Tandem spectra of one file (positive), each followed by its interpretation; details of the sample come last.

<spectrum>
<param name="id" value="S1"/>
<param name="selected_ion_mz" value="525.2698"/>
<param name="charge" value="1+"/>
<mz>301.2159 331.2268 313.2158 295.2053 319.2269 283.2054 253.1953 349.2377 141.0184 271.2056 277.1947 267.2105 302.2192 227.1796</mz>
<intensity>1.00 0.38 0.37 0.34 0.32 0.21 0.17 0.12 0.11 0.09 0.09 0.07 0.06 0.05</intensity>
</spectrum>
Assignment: Likely formula C27H40O10 ([M+H]+, ion C27H41O10+). Likely class: Steroids and steroid derivatives. Estimated probability 0.79. Observed at 3.2 min.
Candidates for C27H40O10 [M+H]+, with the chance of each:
- CC12CC(=O)C3C(CCC4CC(O)CCC43C)C1CCC2C(=O)COC1OC(C(=O)O)C(O)C(O)C1O (8%)
- CC12CC(=O)C3C(CCC4CC(OC5OC(C(=O)O)C(O)C(O)C5O)CCC43C)C1CCC2C(=O)CO (7%)
- CC12CCC(=O)CC1CCC1C2CCC2(C)C1CCC2(O)C(=O)COC1OC(C(=O)O)C(O)C(O)C1O (in silico) (3%)
- something else (82%)

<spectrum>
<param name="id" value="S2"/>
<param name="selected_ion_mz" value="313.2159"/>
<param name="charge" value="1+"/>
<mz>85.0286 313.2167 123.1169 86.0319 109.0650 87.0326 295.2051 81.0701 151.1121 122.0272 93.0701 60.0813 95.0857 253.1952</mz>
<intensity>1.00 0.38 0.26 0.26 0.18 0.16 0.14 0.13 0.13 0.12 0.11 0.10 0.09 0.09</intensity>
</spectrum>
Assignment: Tentative composition C21H29O2+. Possibly formed in the source. Estimated probability 0.80. Observed at 3.2 min.

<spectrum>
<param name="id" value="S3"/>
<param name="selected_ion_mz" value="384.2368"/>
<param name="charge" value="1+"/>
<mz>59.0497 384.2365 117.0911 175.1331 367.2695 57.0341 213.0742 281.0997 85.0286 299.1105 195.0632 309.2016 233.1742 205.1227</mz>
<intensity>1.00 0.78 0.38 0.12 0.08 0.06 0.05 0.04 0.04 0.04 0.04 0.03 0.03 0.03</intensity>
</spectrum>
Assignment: Tentative composition C20H34NO6+. This scan alone may not settle the call. Estimated probability 0.74. Observed at 3.2 min.

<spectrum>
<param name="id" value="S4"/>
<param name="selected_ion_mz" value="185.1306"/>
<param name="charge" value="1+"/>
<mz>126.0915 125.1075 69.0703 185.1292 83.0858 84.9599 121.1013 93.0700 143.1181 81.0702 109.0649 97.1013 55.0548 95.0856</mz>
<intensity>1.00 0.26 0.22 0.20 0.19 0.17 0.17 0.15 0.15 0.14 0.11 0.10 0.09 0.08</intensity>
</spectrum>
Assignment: By mass alone: 121.1013 C9H13+, 93.0700 C7H9+, 83.0858 C6H11+, 81.0702 C6H9+, 69.0703 C5H9+. Observed at 3.2 min.

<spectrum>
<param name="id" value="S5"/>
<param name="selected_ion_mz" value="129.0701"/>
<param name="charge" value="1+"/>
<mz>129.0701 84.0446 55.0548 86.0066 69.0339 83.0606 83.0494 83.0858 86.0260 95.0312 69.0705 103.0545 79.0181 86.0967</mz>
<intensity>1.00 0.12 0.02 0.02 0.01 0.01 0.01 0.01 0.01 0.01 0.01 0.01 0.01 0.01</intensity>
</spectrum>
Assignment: Tentative composition C10H9+. Observed at 3.2 min.

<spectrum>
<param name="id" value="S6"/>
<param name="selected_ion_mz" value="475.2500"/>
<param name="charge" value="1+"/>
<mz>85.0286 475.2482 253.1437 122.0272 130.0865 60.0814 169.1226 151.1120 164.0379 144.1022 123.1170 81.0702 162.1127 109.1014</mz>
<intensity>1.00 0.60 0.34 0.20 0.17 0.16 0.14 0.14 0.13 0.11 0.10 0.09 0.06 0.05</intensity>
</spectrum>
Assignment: Likely formula C22H38N2O7S ([M+H]+, ion C22H39N2O7S+). Estimated probability 0.79. Observed at 3.2 min.
Candidates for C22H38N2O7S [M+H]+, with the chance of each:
- CCCCCC=CC(CC(=O)OC(CC(=O)[O-])C[N+](C)(C)C)SCC(NC(C)=O)C(=O)O (in silico) (15%)
- something else (85%)

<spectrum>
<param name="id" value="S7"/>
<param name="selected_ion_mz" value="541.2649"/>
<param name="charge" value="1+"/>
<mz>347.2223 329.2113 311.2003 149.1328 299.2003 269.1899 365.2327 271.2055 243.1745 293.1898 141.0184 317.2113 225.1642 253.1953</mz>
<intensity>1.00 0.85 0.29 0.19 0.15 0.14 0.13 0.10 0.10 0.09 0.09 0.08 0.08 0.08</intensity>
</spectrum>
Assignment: Tentatively CC12CCC(OC3OC(C(=O)O)C(O)C(O)C3O)CC1CCC1C2C(=O)CC2(C)C1CCC2(O)C(=O)CO or a related isomer (C27H40O11, [M+H]+). Likely class: Steroids and steroid derivatives. Estimated probability 0.52. Observed at 3.2 min.
Candidates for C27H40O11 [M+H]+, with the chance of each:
- CC12CCC(OC3OC(C(=O)O)C(O)C(O)C3O)CC1CCC1C2C(=O)CC2(C)C1CCC2(O)C(=O)CO (33%)
- CC12CCC(O)CC1CCC1C2C(=O)CC2(C)C1CCC2(O)C(=O)COC1OC(C(=O)O)C(O)C(O)C1O (23%)
- something else (44%)

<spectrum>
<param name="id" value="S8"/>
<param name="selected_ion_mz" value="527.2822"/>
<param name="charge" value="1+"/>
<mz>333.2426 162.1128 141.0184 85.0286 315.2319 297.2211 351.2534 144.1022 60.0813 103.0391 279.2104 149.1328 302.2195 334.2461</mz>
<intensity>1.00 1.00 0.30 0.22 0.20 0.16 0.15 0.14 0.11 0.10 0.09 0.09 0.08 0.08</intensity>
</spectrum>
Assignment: Likely formula C27H42O10 ([M+H]+, ion C27H43O10+). This scan alone may not settle the call. Estimated probability 0.73. Observed at 3.2 min.

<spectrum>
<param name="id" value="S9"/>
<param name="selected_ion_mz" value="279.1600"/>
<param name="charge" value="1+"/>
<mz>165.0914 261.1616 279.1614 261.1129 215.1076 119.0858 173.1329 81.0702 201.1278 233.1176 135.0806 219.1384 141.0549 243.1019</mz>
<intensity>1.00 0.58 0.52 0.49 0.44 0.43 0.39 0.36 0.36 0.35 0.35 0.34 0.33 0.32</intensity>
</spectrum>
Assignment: Precursor loses C2H6O to 233.1176, C2H4O2 to 219.1384. By mass alone: 173.1329 C13H17+, 141.0549 C7H9O3+, 119.0858 C9H11+, 81.0702 C6H9+. Observed at 3.3 min.

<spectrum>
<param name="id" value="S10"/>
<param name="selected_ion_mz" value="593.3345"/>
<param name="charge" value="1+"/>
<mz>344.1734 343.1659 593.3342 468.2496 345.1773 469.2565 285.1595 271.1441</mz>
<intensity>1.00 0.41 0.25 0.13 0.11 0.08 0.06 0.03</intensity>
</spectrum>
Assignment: Likely formula C33H44N4O6 ([M+H]+, ion C33H45N4O6+). Likely class: Tetrapyrroles and derivatives. Estimated probability 0.74. Observed at 3.3 min.
Candidates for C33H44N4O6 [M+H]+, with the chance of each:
- CCC1=C(C)C(Cc2[nH]c(C=C3N=C(CC4NC(=O)C(C)C4CC)C(C)=C3CCC(=O)O)c(CCC(=O)O)c2C)NC1=O (in silico) (16%)
- something else (84%)

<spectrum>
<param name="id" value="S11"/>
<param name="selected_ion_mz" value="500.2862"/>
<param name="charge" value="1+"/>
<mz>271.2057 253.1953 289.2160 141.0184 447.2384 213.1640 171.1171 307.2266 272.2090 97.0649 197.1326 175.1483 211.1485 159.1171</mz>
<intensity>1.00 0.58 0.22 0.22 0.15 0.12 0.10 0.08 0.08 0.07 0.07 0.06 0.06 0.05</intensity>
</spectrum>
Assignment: Tentatively 11-beta-hydroxyandrosterone-3-glucuronide, CC12CC(O)C3C(CCC4CC(OC5OC(C(=O)O)C(O)C(O)C5O)CCC43C)C1CCC2=O or a related isomer (C25H38O9, [M+NH4]+). Likely class: Steroids and steroid derivatives. Estimated probability 0.51. Observed at 3.3 min.
Candidates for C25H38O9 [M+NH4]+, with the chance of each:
- 11-beta-hydroxyandrosterone-3-glucuronide, CC12CC(O)C3C(CCC4CC(OC5OC(C(=O)O)C(O)C(O)C5O)CCC43C)C1CCC2=O (41%)
- CC12CCC3C(CCC4CC(OC5OC(C(=O)O)C(O)C(O)C5O)CC(O)C43C)C1CCC2=O (7%)
- something else (52%)

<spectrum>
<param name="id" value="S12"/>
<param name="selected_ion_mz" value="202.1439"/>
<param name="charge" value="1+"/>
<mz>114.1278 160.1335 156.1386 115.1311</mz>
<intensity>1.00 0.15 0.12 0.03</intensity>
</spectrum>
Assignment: [M+H]+ of C10H19NO3, probably N-Acetylaminooctanoic acid, CCCCCCC(NC(C)=O)C(=O)O. Likely class: Carboxylic acids and derivatives. Estimated probability 0.73. Observed at 3.3 min.
Candidates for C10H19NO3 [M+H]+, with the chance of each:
- N-Acetylaminooctanoic acid, CCCCCCC(NC(C)=O)C(=O)O (73%)
- something else (27%)

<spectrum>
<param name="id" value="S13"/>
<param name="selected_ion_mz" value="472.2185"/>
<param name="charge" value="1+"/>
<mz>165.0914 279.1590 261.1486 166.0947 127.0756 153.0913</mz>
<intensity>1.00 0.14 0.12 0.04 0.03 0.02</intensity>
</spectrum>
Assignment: [M+NH4]+ of C22H30O10; probably alpha-CEHC glucuronide, Cc1c(C)c2c(c(C)c1OC1OC(C(=O)O)C(O)C(O)C1O)CCC(C)(CCC(=O)O)O2 or a near isomer. Likely class: Organooxygen compounds. Estimated probability 0.86. Observed at 3.3 min.
Candidates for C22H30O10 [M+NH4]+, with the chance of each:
- alpha-CEHC glucuronide, Cc1c(C)c2c(c(C)c1OC1OC(C(=O)O)C(O)C(O)C1O)CCC(C)(CCC(=O)O)O2 (36%)
- something else (64%)

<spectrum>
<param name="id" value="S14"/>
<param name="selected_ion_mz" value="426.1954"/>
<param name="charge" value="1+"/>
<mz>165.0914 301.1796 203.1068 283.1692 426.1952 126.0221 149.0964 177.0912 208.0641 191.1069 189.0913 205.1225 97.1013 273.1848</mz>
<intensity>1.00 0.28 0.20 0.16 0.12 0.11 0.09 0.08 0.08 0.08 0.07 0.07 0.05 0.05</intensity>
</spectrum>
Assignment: Likely formula C21H31NO6S ([M+H]+, ion C21H32NO6S+). Estimated probability 0.83. Observed at 3.3 min.

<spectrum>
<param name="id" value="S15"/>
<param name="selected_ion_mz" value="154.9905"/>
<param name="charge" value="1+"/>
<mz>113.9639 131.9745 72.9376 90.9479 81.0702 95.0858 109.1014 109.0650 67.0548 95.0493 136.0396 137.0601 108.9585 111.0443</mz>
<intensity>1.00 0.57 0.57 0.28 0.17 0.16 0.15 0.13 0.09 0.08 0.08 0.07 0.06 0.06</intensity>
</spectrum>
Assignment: Likely inorganic or metal-containing ion. Estimated probability 0.80. Observed at 3.4 min.

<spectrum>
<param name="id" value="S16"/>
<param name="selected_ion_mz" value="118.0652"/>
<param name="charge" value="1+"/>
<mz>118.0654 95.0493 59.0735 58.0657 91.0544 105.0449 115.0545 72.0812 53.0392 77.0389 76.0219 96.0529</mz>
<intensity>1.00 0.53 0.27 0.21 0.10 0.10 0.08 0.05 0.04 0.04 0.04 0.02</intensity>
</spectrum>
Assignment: Ion formula C8H8N+; adduct and structure open. Observed at 3.4 min.

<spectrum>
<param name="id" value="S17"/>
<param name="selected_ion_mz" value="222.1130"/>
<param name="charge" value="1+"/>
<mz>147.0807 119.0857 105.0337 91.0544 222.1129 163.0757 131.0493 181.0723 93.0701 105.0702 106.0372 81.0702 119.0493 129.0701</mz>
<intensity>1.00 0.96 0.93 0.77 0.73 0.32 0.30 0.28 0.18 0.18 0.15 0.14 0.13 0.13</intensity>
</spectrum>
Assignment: Likely formula C12H15NO3 ([M+H]+, ion C12H16NO3+). Likely class: Carboxylic acids and derivatives. Estimated probability 0.73. Observed at 3.4 min.

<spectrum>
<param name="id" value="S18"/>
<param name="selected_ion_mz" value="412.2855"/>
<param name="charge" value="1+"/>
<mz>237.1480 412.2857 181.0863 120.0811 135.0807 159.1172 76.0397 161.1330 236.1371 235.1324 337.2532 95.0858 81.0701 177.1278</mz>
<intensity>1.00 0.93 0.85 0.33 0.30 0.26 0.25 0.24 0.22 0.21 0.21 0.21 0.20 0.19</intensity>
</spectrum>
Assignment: Likely formula C26H41NO5 ([M+H-2H2O]+, ion C26H38NO3+). Estimated probability 0.77. Observed at 3.4 min.

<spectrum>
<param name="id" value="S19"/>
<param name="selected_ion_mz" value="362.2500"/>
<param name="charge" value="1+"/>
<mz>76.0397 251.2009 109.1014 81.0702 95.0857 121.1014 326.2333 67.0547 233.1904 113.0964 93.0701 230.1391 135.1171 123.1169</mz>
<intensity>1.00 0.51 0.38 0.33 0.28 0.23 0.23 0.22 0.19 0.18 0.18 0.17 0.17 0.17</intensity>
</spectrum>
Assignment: By mass alone: 121.1014 C9H13+, 109.1014 C8H13+, 95.0857 C7H11+, 81.0702 C6H9+, 76.0397 C2H6NO2+. Observed at 3.4 min.

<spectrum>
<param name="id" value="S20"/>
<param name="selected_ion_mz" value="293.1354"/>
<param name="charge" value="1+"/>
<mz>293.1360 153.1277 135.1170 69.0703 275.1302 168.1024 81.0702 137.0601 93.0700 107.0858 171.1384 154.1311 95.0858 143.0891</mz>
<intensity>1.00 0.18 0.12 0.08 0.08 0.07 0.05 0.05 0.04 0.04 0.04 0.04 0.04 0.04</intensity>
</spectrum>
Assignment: Tentative composition C14H22NaO5+. This scan alone may not settle the call. Estimated probability 0.71. Observed at 3.4 min.

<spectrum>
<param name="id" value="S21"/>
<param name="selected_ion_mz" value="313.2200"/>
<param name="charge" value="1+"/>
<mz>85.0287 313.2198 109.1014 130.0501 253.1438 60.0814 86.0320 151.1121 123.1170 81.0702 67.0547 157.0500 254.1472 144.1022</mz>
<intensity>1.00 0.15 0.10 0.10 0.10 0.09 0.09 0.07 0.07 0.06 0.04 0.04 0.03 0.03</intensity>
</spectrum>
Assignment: Tentatively the lipid CAR 10:2 (C17H29NO4, [M+H]+). What was isolated is the M+1 isotope of that ion. Estimated probability 0.65. Observed at 3.4 min.

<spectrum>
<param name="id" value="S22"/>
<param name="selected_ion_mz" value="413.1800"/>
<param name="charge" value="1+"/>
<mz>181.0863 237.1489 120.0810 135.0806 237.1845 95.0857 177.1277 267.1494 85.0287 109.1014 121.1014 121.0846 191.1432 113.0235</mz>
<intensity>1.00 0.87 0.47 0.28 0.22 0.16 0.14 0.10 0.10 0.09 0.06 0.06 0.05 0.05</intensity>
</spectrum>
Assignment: Precursor loses C6H8O6 to 237.1489. By mass alone: 121.1014 C9H13+, 120.0810 C8H10N+, 109.1014 C8H13+, 95.0857 C7H11+, 85.0287 C4H5O2+. Observed at 3.4 min.

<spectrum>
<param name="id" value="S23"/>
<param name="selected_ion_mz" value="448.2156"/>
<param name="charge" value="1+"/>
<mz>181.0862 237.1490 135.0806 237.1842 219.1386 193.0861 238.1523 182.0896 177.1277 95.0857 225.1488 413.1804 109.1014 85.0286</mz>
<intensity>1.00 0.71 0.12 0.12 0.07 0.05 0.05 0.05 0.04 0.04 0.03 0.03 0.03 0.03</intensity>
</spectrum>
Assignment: Tentative composition C20H34NO10+. Estimated probability 0.57. Observed at 3.4 min.

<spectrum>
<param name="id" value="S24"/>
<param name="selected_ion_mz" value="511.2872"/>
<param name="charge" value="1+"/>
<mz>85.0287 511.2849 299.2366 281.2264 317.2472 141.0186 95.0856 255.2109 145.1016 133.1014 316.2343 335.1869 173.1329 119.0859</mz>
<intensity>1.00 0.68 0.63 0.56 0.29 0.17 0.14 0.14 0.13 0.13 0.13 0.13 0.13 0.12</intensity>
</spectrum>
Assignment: Ranked ion formulas (unconfirmed): C22H43N2O11+ (score 0.22, explains 96%). By mass alone: 173.1329 C13H17+, 145.1016 C11H13+, 133.1014 C10H13+, 95.0856 C7H11+, 85.0287 C4H5O2+. Observed at 3.4 min.

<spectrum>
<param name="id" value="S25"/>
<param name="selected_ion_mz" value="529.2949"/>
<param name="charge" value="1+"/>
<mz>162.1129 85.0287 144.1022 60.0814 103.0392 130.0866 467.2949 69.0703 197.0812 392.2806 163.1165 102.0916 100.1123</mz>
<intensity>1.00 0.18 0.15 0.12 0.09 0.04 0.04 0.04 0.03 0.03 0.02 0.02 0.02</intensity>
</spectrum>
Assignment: Ranked ion formulas (unconfirmed): C26H45N2O7S+ (score 0.36, explains 97%). By mass alone: 162.1129 C7H16NO3+, 144.1022 C7H14NO2+, 103.0392 C4H7O3+, 85.0287 C4H5O2+, 60.0814 C3H10N+. Observed at 3.5 min.

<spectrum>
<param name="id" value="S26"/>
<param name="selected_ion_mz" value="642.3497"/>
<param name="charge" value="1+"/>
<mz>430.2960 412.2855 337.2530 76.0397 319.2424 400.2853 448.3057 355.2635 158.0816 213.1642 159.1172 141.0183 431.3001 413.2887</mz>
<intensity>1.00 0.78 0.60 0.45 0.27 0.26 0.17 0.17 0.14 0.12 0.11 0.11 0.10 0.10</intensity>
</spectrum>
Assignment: Tentatively CC(CCC(=O)NCC(=O)O)C1CCC2C3C(O)CC4CC(OC5OC(C(=O)O)C(O)C(O)C5O)CCC4(C)C3CC(O)C12C or a related isomer (C32H51NO12, [M+H]+). Likely class: Steroids and steroid derivatives. Estimated probability 0.52. Observed at 3.5 min.
Candidates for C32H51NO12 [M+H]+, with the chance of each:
- CC(CCC(=O)NCC(=O)O)C1CCC2C3C(O)CC4CC(OC5OC(C(=O)O)C(O)C(O)C5O)CCC4(C)C3CC(O)C12C (9%)
- CC(CCC(=O)NCC(=O)O)C1CCC2C3CCC4CC(OC5OC(C(=O)O)C(O)C(O)C5O)CC(O)C4(C)C3CC(O)C12C (4%)
- CC(CCC(=O)NCC(=O)O)C1CCC2C3C(O)CC4CC(O)CCC4(C)C3CC(OC3OC(C(=O)O)C(O)C(O)C3O)C12C (in silico) (3%)
- something else (84%)

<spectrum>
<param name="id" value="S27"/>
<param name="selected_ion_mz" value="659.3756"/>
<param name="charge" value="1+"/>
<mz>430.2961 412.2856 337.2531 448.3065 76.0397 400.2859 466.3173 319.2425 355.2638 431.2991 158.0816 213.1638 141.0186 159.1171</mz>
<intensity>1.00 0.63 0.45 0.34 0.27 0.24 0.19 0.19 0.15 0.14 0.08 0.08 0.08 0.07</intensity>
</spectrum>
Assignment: Tentatively CC(CCC(=O)NCC(=O)O)C1CCC2C3C(O)CC4CC(OC5OC(C(=O)O)C(O)C(O)C5O)CCC4(C)C3CC(O)C12C or a related isomer (C32H51NO12, [M+NH4]+). Likely class: Steroids and steroid derivatives. Estimated probability 0.52. Observed at 3.5 min.
Candidates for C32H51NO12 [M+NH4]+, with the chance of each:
- CC(CCC(=O)NCC(=O)O)C1CCC2C3CCC4CC(OC5OC(C(=O)O)C(O)C(O)C5O)CC(O)C4(C)C3CC(O)C12C (5%)
- CC(CCC(=O)NCC(=O)O)C1CCC2C3C(O)CC4CC(OC5OC(C(=O)O)C(O)C(O)C5O)CCC4(C)C3CC(O)C12C (4%)
- CC(CCC(=O)NCC(=O)O)C1CCC2C3C(OC4OC(C(=O)O)C(O)C(O)C4O)C(O)C4CC(O)CCC4(C)C3CCC12C (in silico) (3%)
- something else (88%)

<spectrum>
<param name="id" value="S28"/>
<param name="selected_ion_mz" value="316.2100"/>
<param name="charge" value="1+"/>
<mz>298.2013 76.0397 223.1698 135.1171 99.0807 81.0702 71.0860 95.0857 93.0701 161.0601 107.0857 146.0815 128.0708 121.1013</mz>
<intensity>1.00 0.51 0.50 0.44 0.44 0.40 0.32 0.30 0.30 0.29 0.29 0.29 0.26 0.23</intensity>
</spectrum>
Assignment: By mass alone: 135.1171 C10H15+, 99.0807 C6H11O+, 81.0702 C6H9+, 76.0397 C2H6NO2+, 71.0860 C5H11+. Observed at 3.5 min.

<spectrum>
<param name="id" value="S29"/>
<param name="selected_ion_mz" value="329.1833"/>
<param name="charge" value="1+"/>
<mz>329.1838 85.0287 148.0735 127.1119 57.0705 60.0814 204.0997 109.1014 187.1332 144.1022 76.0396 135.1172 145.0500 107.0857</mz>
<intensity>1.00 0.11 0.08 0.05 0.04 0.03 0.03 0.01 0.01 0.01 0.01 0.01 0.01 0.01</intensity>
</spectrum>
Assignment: By mass alone: 144.1022 C7H14NO2+, 109.1014 C8H13+, 85.0287 C4H5O2+, 60.0814 C3H10N+, 57.0705 C4H9+. Observed at 3.5 min.

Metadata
Organism or sample type: Homo sapiens
Instrument: Q Exactive
Preparation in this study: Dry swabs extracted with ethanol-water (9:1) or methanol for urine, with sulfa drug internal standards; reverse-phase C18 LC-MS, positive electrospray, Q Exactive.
Clinical group: healthy
Method: C18 positive ESI, Q Exactive
Material: urine
Extract: methanol
Project: Amerindians UrbanizationGradient
